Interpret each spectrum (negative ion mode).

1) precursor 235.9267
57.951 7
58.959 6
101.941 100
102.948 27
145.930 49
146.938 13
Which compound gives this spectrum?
Reads as inorganic or metal-containing ion. Confidence 0.80. Elutes at 2.0 min. Energy setting: 35.

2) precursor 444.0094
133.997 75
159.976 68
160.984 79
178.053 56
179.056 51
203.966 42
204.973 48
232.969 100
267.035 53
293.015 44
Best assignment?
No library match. Ranked ion formulas (unconfirmed): C14H11N3O12P-, score 0.52. The first would be C14H12N3O12P as [M-H]-. Assuming C14H11N3O12P-: peaks explained: 204.973 C4HN2O8-, 160.984 C3HN2O6-. Elutes at 2.0 min. Energy setting: 35.

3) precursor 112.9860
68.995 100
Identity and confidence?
[M-H]- of C2HF3O2, probably Trifluoroacetic acid, O=C(O)C(F)(F)F. Class: Carboxylic acids and derivatives. Confidence 0.81. The spectrum may be mixed. Elutes at 2.0 min. Energy setting: 35.
Peaks: 68.995 = CF3- (loss of CO2)
Possible structures for C2HF3O2 [M-H]- (probability): Trifluoroacetic acid, O=C(O)C(F)(F)F 0.81; something else 0.19

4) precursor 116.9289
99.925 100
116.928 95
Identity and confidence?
Reads as inorganic or metal-containing ion. This scan alone may not settle the call. Confidence 0.78. Elutes at 2.1 min. Energy setting: 35.

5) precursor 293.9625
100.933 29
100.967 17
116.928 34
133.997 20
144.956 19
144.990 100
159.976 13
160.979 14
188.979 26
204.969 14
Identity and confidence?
Reads as inorganic or metal-containing ion. Confidence 0.80. Elutes at 2.1 min. Energy setting: 35.

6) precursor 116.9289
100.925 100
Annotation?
Reads as inorganic or metal-containing ion. Confidence 0.80. Elutes at 2.1 min. Energy setting: 35.

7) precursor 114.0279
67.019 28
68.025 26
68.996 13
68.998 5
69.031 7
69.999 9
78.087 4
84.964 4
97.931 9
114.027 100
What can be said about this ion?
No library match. No formula scored well. Elutes at 2.1 min. Energy setting: 35.

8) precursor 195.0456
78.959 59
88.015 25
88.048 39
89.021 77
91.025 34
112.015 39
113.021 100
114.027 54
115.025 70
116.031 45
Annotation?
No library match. No formula scored well. Elutes at 2.1 min. Energy setting: 35.

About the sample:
Species: Homo sapiens
Acquired on: Thermo Orbitrap Fusion Lumos Tribrid
Study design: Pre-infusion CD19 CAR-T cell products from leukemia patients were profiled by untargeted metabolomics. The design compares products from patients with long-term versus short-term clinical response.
Material: pre-infusion CD19 CAR-T cells
Clinical group: leukemia
Method: reversed-phase negative mode
Sample: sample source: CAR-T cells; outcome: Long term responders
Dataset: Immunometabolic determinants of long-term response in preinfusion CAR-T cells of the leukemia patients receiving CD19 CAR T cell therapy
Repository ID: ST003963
